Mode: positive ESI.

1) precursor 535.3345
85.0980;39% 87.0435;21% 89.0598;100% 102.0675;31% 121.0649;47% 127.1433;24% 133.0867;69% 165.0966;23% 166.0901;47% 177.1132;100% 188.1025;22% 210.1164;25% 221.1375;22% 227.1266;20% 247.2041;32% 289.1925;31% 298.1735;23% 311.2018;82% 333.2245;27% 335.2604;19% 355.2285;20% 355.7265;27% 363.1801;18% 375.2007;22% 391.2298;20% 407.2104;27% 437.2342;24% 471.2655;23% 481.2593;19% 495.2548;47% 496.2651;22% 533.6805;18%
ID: Small ions: 133.0867 C6H13O3+, 121.0649 C8H9O+, 89.0598 C4H9O2+, 87.0435 C4H7O2+. Observed at 376 s.

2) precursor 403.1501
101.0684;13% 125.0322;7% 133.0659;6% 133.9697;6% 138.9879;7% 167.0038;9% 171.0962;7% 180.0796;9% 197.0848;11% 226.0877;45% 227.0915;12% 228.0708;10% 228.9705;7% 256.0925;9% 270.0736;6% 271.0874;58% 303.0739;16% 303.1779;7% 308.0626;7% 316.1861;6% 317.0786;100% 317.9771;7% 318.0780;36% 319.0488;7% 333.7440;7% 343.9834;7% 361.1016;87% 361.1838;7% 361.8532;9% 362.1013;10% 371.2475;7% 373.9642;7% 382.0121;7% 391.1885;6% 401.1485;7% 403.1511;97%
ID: Composition C20H23N2O7+; not identified further. Observed at 287 s.

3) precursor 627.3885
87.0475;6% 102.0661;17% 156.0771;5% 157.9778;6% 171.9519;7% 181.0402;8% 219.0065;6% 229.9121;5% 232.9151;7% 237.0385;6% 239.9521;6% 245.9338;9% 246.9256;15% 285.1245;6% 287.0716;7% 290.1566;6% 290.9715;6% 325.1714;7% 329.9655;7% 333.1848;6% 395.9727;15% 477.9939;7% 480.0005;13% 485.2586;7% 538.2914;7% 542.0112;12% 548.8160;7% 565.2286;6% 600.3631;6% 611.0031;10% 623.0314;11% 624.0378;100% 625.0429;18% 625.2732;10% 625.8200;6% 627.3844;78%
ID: Composition C35H56NaO8+; not identified further. This ion alone may not settle the call. Much of the strong signal is not assigned to this ion. Observed at 295 s.

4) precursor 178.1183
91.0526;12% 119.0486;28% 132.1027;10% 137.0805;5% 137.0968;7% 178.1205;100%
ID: Small ions: 132.1027 C6H14NO2+. Observed at 426 s.

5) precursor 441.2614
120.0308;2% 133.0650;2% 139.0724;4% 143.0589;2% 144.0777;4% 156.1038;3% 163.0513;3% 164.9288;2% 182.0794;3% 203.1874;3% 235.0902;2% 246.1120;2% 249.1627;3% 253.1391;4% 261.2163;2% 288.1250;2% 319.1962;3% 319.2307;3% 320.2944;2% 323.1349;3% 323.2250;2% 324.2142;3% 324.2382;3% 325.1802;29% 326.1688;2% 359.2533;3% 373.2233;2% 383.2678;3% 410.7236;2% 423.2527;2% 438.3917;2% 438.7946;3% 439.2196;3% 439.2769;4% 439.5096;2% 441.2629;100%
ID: Ion formula probably C25H38NaO5+. Observed at 375 s.

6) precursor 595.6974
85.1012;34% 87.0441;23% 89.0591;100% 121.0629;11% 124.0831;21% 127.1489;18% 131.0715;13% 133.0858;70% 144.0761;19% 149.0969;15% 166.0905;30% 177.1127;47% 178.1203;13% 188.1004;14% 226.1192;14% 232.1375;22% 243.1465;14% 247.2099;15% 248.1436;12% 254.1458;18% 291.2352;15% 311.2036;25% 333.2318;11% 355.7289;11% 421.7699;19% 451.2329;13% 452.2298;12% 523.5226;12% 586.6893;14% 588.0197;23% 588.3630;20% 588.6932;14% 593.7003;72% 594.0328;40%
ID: Small ions: 144.0761 C5H10N3O2+, 89.0591 C4H9O2+, 87.0441 C4H7O2+, 85.1012 C6H13+. Observed at 374 s.

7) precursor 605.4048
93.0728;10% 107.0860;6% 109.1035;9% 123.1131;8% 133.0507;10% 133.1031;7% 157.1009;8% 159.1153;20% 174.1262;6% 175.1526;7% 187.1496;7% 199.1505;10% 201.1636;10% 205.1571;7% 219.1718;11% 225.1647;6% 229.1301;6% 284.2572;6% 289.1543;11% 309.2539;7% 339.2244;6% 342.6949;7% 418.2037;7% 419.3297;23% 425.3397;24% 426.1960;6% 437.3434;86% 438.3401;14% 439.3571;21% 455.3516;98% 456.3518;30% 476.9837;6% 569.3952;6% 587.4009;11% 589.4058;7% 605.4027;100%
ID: Composition C35H57O8+; not identified further. A better scan would help confirm this. Observed at 295 s.

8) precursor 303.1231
159.0439;17% [C10H7O2+ loss of C7H12O3] 177.0563;14% 195.0673;7% 207.0652;100% [C11H11O4+ loss of C6H8O] 208.0681;14% 275.1261;10% [C16H19O4+ loss of CO] 285.1160;6% 303.1251;13% [precursor]
ID: Tentatively mycophenolic acid, COc1c(C)c2c(c(O)c1CC=C(C)CCC(=O)O)C(=O)OC2 (C17H20O6, [M+H-H2O]+). A better scan would help confirm this. Observed at 271 s.
Possible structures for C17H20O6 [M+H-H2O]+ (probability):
mycophenolic acid, COc1c(C)c2c(c(O)c1CC=C(C)CCC(=O)O)C(=O)OC2: 0.53
other: 0.47

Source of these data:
Sample origin: Homo sapiens
Mass spectrometer: maXis
Preparation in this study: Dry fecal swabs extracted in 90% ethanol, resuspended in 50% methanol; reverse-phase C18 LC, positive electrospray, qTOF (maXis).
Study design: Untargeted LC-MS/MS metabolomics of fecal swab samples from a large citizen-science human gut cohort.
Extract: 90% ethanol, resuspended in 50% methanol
Material: feces
Clinical group: unhealthy (not otherwise specified)
Dataset: AmericanGut3K dataset
